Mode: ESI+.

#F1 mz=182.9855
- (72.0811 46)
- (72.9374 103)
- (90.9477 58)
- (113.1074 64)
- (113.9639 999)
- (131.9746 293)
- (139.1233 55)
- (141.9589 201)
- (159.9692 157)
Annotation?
Likely inorganic or metal-containing ion. (p = 0.80). Retention time: 5.2 min.

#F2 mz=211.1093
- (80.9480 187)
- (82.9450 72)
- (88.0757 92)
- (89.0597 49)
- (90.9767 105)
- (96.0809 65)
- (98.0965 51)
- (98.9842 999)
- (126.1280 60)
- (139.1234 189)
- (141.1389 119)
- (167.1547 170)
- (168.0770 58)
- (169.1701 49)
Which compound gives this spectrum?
Tentatively Di-n-butyl phosphate, CCCCOP(=O)(O)OCCCC or a related isomer (C8H19O4P, [M+H]+). (p = 0.67). Retention time: 5.3 min.
Candidates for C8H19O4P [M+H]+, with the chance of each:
Di-n-butyl phosphate, CCCCOP(=O)(O)OCCCC (0.41)
2-Ethylhexyl dihydrogen phosphate, CCCCC(CC)COP(=O)(O)O (0.08)
Octyl dihydrogen phosphate, CCCCCCCCOP(=O)(O)O (0.06)
other (0.45)
Peak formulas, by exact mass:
m/z 98.9842 H4O4P+

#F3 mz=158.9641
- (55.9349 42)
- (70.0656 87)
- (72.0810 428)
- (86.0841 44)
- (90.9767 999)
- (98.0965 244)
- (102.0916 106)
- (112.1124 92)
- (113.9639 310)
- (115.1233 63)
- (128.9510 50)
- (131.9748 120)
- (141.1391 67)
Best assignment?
Formula: undetermined. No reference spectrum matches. Retention time: 5.3 min.

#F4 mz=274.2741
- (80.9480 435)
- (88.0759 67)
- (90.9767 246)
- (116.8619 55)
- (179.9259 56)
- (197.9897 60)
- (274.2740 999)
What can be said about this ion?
Tentative composition C16H36NO2+. Retention time: 5.4 min.

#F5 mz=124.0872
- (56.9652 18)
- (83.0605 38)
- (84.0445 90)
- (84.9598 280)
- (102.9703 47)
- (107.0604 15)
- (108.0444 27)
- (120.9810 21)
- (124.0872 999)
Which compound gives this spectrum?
Tentative composition C6H10N3+. May be an in-source fragment. Retention time: 5.4 min.

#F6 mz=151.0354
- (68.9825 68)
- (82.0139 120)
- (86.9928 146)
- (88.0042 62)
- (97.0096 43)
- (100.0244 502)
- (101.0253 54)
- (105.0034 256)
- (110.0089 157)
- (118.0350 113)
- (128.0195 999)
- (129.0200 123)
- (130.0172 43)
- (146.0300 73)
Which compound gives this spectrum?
Reads as magnesium adduct ion (MgC5H7N2O2+). (p = 0.79). Retention time: 5.4 min.

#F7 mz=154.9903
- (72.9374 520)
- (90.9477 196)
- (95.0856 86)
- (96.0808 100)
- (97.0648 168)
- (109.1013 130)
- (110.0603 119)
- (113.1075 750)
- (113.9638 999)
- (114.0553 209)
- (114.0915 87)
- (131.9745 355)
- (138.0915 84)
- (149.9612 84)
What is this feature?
Likely inorganic or metal-containing ion. (p = 0.80). Retention time: 5.5 min.

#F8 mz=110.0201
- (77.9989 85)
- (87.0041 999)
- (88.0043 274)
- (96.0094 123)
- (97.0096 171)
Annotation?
Reads as magnesium adduct ion (MgC2H4N3O+). (p = 0.91). Retention time: 5.5 min.

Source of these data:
Acquired on: Q Exactive
Sample metadata: run type: blank
Title: Mono-Colonized GF Reporter Mice
